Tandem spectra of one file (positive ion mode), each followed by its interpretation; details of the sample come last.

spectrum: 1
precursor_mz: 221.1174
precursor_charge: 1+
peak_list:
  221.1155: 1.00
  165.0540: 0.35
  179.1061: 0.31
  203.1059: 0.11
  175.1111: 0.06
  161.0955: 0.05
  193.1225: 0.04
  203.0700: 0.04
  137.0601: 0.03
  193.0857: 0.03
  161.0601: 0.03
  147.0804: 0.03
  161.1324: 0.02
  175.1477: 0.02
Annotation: Likely formula C13H16O3 ([M+H]+, ion C13H17O3+). It comes off at 15.0 min.
Assigned peaks: 147.0804 C10H11O+ (C3H6O2 lost) | 161.0955 C11H13O+ (C2H4O2 lost) | 165.0540 C9H9O3+ (C4H8 lost) | 175.1111 C12H15O+ (CH2O2 lost) | 179.1061 C11H15O2+ (C2H2O lost) | 193.0857 C11H13O3+ (C2H4 lost) | 203.1059 C13H15O2+ (H2O lost) | 221.1155 C13H17O3+ precursor

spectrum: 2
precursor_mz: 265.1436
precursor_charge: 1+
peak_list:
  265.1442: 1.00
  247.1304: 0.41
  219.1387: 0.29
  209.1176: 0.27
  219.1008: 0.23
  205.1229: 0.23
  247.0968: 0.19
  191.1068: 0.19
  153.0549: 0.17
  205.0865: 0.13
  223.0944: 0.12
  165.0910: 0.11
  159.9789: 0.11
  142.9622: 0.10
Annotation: Tentative composition C15H21O4+. It comes off at 15.1 min.

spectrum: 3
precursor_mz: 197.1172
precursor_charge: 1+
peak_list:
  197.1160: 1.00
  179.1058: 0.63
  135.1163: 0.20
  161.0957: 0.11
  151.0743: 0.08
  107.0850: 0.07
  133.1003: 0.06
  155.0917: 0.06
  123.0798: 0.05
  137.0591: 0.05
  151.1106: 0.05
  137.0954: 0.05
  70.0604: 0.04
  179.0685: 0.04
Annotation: Likely Loliolide, CC1(C)CC(O)CC2(C)OC(=O)C=C12 or a close isomer (C11H16O3, [M+H]+). It comes off at 15.1 min.
Possible structures for C11H16O3 [M+H]+ (probability): Loliolide, CC1(C)CC(O)CC2(C)OC(=O)C=C12, p=44% | something else, p=56%
Assigned peaks: 107.0850 C8H11+ (C3H6O3 lost) | 123.0798 C8H11O+ (C3H6O2 lost) | 133.1003 C10H13+ (CH2O2 + H2O lost) | 135.1163 C10H15+ (CH2O3 lost) | 137.0591 C8H9O2+ (C3H8O lost) | 137.0954 C9H13O+ (C2H4O2 lost) | 151.0743 C9H11O2+ (C2H6O lost) | 151.1106 C10H15O+ (CH2O2 lost) | 161.0957 C11H13O+ (2 H2O lost) | 179.1058 C11H15O2+ (H2O lost) | 197.1160 C11H17O3+ precursor

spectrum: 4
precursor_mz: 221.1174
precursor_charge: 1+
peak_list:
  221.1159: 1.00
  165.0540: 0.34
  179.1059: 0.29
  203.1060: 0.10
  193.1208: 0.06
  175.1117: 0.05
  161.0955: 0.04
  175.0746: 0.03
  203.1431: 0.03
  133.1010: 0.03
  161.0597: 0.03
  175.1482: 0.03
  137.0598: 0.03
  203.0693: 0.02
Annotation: Likely formula C13H16O3 ([M+H]+, ion C13H17O3+). It comes off at 15.2 min.
Assigned peaks: 133.1010 C10H13+ (C3H4O3 lost) | 137.0598 C8H9O2+ (C5H8O lost) | 161.0597 C10H9O2+ (C3H8O lost) | 161.0955 C11H13O+ (C2H4O2 lost) | 165.0540 C9H9O3+ (C4H8 lost) | 175.0746 C11H11O2+ (C2H6O lost) | 175.1117 C12H15O+ (CH2O2 lost) | 179.1059 C11H15O2+ (C2H2O lost) | 193.1208 C12H17O2+ (CO lost) | 203.1060 C13H15O2+ (H2O lost) | 221.1159 C13H17O3+ precursor

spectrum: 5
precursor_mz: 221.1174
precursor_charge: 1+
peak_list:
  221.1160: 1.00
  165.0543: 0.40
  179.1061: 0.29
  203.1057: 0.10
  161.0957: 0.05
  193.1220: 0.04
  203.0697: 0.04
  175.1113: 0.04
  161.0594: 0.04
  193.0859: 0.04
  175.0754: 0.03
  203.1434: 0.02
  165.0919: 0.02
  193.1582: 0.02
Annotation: Likely formula C13H16O3 ([M+H]+, ion C13H17O3+). It comes off at 15.2 min.
Assigned peaks: 161.0594 C10H9O2+ (C3H8O lost) | 161.0957 C11H13O+ (C2H4O2 lost) | 165.0543 C9H9O3+ (C4H8 lost) | 175.0754 C11H11O2+ (C2H6O lost) | 175.1113 C12H15O+ (CH2O2 lost) | 179.1061 C11H15O2+ (C2H2O lost) | 193.0859 C11H13O3+ (C2H4 lost) | 193.1220 C12H17O2+ (CO lost) | 203.1057 C13H15O2+ (H2O lost) | 221.1160 C13H17O3+ precursor

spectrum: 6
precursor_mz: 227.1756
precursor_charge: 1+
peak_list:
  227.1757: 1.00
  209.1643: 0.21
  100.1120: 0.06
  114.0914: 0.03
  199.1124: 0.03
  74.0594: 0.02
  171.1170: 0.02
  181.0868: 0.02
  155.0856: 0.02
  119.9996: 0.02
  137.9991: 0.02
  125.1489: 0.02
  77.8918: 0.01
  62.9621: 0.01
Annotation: Likely formula C12H22N2O2 ([M+H]+, ion C12H23N2O2+). This scan alone may not settle the call. It comes off at 15.2 min.
Assigned peaks: 74.0594 C3H8NO+ | 100.1120 C6H14N+ | 114.0914 C6H12NO+ | 209.1643 C12H21N2O+ (H2O lost) | 227.1757 C12H23N2O2+ precursor

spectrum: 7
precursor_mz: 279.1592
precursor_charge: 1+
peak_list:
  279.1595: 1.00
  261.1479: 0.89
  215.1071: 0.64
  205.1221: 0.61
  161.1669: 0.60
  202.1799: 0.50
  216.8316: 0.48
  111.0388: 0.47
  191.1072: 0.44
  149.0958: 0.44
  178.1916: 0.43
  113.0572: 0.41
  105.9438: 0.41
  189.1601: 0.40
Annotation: Tentative composition C16H23O4+. It comes off at 15.2 min.

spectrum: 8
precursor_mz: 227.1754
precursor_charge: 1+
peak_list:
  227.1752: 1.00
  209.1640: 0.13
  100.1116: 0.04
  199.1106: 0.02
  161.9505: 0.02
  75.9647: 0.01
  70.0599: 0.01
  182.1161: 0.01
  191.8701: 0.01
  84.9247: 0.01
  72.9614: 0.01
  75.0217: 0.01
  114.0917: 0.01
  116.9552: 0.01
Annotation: Likely formula C12H22N2O2 ([M+H]+, ion C12H23N2O2+). It comes off at 15.3 min.
Assigned peaks: 100.1116 C6H14N+ | 114.0917 C6H12NO+ | 182.1161 C10H16NO2+ (C2H7N lost) | 209.1640 C12H21N2O+ (H2O lost) | 227.1752 C12H23N2O2+ precursor

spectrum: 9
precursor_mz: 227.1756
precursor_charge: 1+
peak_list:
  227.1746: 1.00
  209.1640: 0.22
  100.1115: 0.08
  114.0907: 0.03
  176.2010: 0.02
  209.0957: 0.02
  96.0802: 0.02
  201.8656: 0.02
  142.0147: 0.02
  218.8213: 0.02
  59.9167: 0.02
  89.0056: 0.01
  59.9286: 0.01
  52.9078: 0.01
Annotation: Likely formula C12H22N2O2 ([M+H]+, ion C12H23N2O2+). This scan alone may not settle the call. It comes off at 15.3 min.
Possible structures for C12H22N2O2 [M+H]+ (probability): 1,8-diazacyclotetradeca-7,14-diene-7,14-diol, OC1=NCCCCCC(O)=NCCCCC1, p=20% | 1,8-diazacyclotetradecane-2,7-dione, O=C1CCCCC(=O)NCCCCCCN1, p=4% | something else, p=76%
Assigned peaks: 96.0802 C6H10N+ | 100.1115 C6H14N+ | 114.0907 C6H12NO+ | 209.1640 C12H21N2O+ (H2O lost) | 227.1746 C12H23N2O2+ precursor

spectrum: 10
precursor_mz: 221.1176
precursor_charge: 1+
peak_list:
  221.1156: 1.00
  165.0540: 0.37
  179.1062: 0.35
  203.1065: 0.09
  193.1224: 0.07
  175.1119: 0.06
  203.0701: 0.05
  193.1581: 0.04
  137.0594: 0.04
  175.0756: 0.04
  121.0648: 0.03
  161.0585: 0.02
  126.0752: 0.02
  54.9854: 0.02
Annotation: Likely formula C13H16O3 ([M+H]+, ion C13H17O3+). It comes off at 15.4 min.
Assigned peaks: 121.0648 C8H9O+ | 137.0594 C8H9O2+ (C5H8O lost) | 161.0585 C10H9O2+ (C3H8O lost) | 165.0540 C9H9O3+ (C4H8 lost) | 175.1119 C12H15O+ (CH2O2 lost) | 179.1062 C11H15O2+ (C2H2O lost) | 193.1224 C12H17O2+ (CO lost) | 203.1065 C13H15O2+ (H2O lost) | 221.1156 C13H17O3+ precursor

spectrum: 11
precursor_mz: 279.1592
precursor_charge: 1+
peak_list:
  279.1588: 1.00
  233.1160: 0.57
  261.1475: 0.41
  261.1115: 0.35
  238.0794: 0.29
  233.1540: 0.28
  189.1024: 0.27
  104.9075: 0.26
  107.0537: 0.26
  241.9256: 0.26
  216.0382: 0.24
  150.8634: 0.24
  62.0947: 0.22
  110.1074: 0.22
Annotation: Tentative composition C16H23O4+. It comes off at 15.4 min.

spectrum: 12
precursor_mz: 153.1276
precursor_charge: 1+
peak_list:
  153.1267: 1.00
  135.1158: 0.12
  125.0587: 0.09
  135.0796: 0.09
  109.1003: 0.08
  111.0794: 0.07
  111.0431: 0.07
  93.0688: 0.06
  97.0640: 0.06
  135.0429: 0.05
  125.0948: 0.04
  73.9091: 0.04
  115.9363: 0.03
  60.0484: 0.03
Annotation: Likely formula C10H16O ([M+H]+, ion C10H17O+). It comes off at 15.5 min.

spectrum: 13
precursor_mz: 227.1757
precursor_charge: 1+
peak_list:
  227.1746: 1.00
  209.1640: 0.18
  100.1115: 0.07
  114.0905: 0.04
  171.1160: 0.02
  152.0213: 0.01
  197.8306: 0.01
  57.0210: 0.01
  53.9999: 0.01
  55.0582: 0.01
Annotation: Composition C12H23N2O2+; not identified further. This scan alone may not settle the call. It comes off at 15.5 min.
Assigned peaks: 100.1115 C6H14N+ | 114.0905 C6H12NO+ | 209.1640 C12H21N2O+ (H2O lost) | 227.1746 C12H23N2O2+ precursor

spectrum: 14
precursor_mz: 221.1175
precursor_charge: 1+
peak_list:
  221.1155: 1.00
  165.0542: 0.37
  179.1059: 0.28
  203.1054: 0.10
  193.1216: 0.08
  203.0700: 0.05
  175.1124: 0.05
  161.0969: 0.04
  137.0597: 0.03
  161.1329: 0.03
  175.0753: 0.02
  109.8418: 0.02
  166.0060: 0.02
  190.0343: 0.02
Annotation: Likely formula C13H16O3 ([M+H]+, ion C13H17O3+). It comes off at 15.6 min.
Assigned peaks: 137.0597 C8H9O2+ (C5H8O lost) | 165.0542 C9H9O3+ (C4H8 lost) | 175.0753 C11H11O2+ (C2H6O lost) | 179.1059 C11H15O2+ (C2H2O lost) | 193.1216 C12H17O2+ (CO lost) | 203.1054 C13H15O2+ (H2O lost) | 221.1155 C13H17O3+ precursor

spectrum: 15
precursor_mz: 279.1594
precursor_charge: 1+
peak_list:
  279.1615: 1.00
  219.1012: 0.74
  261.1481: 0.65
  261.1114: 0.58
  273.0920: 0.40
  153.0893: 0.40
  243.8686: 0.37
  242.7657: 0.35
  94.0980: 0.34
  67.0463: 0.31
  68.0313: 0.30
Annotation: Composition C16H23O4+; not identified further. This scan alone may not settle the call. It comes off at 15.7 min.

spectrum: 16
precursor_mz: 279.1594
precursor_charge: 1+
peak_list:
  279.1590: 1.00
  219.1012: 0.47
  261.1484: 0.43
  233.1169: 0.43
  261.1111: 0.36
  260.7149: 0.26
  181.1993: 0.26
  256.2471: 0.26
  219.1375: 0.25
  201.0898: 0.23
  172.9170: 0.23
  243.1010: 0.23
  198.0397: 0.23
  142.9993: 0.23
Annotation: Tentative composition C16H23O4+. It comes off at 15.7 min.

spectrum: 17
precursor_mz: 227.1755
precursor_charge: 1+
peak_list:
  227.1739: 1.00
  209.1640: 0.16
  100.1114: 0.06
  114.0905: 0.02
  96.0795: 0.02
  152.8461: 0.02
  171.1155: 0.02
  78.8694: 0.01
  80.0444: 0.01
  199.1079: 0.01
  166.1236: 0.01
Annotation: Likely formula C12H22N2O2 ([M+H]+, ion C12H23N2O2+). This scan alone may not settle the call. It comes off at 15.8 min.
Possible structures for C12H22N2O2 [M+H]+ (probability): 1,8-diazacyclotetradeca-7,14-diene-7,14-diol, OC1=NCCCCCC(O)=NCCCCC1, p=20% | 1,8-diazacyclotetradecane-2,7-dione, O=C1CCCCC(=O)NCCCCCCN1, p=4% | something else, p=76%
Assigned peaks: 96.0795 C6H10N+ | 100.1114 C6H14N+ | 114.0905 C6H12NO+ | 209.1640 C12H21N2O+ (H2O lost) | 227.1739 C12H23N2O2+ precursor

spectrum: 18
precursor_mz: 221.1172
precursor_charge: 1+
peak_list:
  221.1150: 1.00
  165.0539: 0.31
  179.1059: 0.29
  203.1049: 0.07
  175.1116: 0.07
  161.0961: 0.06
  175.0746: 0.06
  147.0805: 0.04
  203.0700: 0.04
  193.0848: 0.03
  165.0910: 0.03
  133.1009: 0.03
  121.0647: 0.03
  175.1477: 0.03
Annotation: Likely formula C13H16O3 ([M+H]+, ion C13H17O3+). It comes off at 15.8 min.
Assigned peaks: 121.0647 C8H9O+ | 133.1009 C10H13+ (C3H4O3 lost) | 147.0805 C10H11O+ (C3H6O2 lost) | 161.0961 C11H13O+ (C2H4O2 lost) | 165.0539 C9H9O3+ (C4H8 lost) | 165.0910 C10H13O2+ (C3H4O lost) | 175.0746 C11H11O2+ (C2H6O lost) | 175.1116 C12H15O+ (CH2O2 lost) | 179.1059 C11H15O2+ (C2H2O lost) | 193.0848 C11H13O3+ (C2H4 lost) | 203.1049 C13H15O2+ (H2O lost) | 221.1150 C13H17O3+ precursor

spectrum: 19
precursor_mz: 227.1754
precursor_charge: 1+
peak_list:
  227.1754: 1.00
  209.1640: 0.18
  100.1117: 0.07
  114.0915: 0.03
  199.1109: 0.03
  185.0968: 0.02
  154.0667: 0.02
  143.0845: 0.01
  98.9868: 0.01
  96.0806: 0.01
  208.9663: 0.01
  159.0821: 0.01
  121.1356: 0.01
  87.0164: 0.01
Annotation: Composition C12H23N2O2+; not identified further. This scan alone may not settle the call. It comes off at 15.8 min.
Assigned peaks: 96.0806 C6H10N+ | 100.1117 C6H14N+ | 114.0915 C6H12NO+ | 209.1640 C12H21N2O+ (H2O lost) | 227.1754 C12H23N2O2+ precursor

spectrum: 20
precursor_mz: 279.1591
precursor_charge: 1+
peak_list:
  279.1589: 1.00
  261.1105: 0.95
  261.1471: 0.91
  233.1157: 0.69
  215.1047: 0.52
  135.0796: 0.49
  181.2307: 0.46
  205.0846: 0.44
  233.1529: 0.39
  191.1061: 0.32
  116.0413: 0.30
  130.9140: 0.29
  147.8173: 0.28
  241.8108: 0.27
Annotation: Composition C16H23O4+; not identified further. It comes off at 15.8 min.

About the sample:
Source given for the study: environmental samples
Acquired on: LTQ Orbitrap Elite
Preparation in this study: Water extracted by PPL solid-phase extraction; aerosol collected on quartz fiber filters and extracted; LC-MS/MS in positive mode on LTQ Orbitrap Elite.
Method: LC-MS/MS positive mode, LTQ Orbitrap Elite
Setting: surf zone
Extract: PPL solid-phase extraction
Material: seawater or river water
Latitude and longitude as deposited: 32.87 N, 117.26 W
Data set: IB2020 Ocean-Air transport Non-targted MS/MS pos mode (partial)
